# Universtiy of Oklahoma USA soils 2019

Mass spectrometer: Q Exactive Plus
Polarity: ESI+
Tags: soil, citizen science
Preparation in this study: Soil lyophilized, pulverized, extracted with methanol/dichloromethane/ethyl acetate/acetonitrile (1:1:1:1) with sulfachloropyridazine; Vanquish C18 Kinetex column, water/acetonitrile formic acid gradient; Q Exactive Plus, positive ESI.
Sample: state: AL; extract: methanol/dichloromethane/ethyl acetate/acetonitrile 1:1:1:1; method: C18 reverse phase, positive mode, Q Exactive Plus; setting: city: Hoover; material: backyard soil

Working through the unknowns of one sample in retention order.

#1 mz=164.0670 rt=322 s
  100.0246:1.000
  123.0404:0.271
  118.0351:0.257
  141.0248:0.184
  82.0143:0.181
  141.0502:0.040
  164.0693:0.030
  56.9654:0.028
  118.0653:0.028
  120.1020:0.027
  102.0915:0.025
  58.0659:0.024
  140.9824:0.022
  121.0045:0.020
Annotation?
Reads as magnesium adduct ion (MgC6H10N3O+).

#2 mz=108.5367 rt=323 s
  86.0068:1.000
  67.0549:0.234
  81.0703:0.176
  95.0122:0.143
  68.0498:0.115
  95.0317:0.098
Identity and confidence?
Unknown.

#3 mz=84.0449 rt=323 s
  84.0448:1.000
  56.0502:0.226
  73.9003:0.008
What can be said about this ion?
Ion C4H6NO+, likely [M+H]+ of C4H5NO; structure open. This scan alone may not settle the call.
